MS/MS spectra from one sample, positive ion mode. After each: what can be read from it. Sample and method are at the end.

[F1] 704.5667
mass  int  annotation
125.001  50  C2H6O4P+
175.956  41
184.073  999  C5H15NO4P+
185.078  77
325.273  138  C20H37O3+
327.287  36
377.267  50  C23H37O4+
378.276  110
520.290  31
561.521  121
562.529  93  C33H73NO3P+
563.535  44
565.557  44  C37H73O3+
680.688  36
701.550  50
702.444  40
702.538  97
704.570  120
Probably PC O-31:1, C39H78NO7P, as [M+H]+. tR 12.9 min.

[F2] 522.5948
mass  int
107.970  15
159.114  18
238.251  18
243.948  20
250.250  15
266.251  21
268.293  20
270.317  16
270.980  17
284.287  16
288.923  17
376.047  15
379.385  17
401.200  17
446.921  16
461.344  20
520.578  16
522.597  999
Ion formula probably C36H76N+. A better scan would help confirm this. tR 12.9 min.

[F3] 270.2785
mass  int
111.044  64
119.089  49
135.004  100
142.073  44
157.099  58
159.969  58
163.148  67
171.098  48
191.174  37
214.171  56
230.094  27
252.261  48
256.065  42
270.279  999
Ion formula probably C17H36NO+. A better scan would help confirm this. tR 13.0 min.

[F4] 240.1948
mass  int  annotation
97.064  146  C6H9O+
100.990  93
168.084  138
181.160  332  C12H21O+
183.094  126
222.181  91
240.195  999  C14H26NO2+ precursor
Ion formula probably C14H26NO2+. A better scan would help confirm this. tR 13.0 min.

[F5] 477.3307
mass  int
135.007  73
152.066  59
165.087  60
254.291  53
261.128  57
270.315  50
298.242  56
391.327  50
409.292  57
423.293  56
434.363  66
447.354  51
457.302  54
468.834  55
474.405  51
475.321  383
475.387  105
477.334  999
Neutral losses: 3 H2O to 423.293, C3H2O3 to 391.327. tR 13.1 min.

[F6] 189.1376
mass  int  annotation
113.953  92
118.086  85
120.967  116
132.077  111
134.096  737  C9H12N+
135.099  249
136.135  50
148.115  138
149.120  669
150.127  138  C10H16N+
151.128  96
159.086  116
159.105  131
160.107  103
164.986  131
173.103  153
174.131  142
189.139  999  C12H17N2+ precursor
The ion is C12H17N2+. A better scan would help confirm this. tR 13.1 min.

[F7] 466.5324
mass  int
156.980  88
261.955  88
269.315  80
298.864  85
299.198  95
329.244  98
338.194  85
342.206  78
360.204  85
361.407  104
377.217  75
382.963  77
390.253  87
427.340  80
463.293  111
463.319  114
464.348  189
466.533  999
Ion formula probably C32H68N+. A better scan would help confirm this. tR 13.1 min.

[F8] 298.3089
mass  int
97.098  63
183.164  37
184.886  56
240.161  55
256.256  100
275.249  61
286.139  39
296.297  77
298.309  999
Ion formula probably C19H40NO+. A better scan would help confirm this. tR 13.1 min.

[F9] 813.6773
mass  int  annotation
125.019  71
150.127  63  C10H16N+
156.133  62
184.072  999  C5H15NO4P+
270.975  70
343.205  88
427.978  69
430.901  67
506.376  67
539.374  81
540.877  65
627.535  93
657.874  74
725.560  91
748.511  74
776.610  65
811.603  83
813.685  249  C47H94N2O6P+ precursor
C47H94N2O6P+; most likely C47H93N2O6P as [M+H]+. No structure assigned. A better scan would help confirm this. tR 13.1 min.

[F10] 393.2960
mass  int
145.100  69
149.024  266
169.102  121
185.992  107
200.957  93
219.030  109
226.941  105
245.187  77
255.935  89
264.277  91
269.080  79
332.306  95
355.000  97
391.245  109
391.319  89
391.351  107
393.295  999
Ion formula probably C22H42NaO4+. A better scan would help confirm this. tR 13.3 min.

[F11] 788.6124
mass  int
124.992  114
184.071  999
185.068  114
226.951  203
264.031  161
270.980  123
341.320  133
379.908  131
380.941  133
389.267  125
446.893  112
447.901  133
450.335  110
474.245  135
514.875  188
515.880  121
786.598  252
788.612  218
Ion formula probably C44H87NO8P+. A better scan would help confirm this. tR 13.4 min.

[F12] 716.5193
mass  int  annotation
109.100  153  C8H13+
120.973  87
149.130  169
164.005  110
184.072  172  C5H15NO4P+
191.182  82
200.959  93
226.951  123
233.232  87
294.277  90  C19H36NO+
325.274  120  C20H37O3+
390.282  96
575.501  999  C37H67O4+
576.507  415
577.516  125
713.485  230
714.505  90
716.517  452  C39H75NO8P+ precursor
Ion formula probably C39H75NO8P+. Class: Glycerophospholipids. tR 13.4 min.

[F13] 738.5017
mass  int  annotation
109.100  118
120.965  210
149.138  103
164.008  465  C2H8NNaO4P+
174.949  120
247.035  101
252.242  149
270.978  154
313.211  104
495.435  162
575.506  177
576.503  350
597.491  114
598.485  132
735.493  205
736.481  103
736.533  182
738.504  999  C39H74NNaO8P+ precursor
A weak lead: PE 34:2, C39H74NO8P, [M+Na]+. A better scan would help confirm this. tR 13.4 min.

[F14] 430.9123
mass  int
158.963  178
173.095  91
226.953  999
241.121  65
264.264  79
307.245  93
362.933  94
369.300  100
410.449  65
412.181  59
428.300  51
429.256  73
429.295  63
Likely inorganic or metal-containing ion. tR 13.4 min.

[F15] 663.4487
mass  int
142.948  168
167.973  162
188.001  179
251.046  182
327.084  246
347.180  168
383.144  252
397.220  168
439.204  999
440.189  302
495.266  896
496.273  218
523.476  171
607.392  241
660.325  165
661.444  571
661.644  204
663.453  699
Ion formula probably C42H64O4P+. A better scan would help confirm this. tR 13.5 min.

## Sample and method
Sample origin: Veillonella oral taxon 158
Instrument: maXis
Material: biofilm extract
Study: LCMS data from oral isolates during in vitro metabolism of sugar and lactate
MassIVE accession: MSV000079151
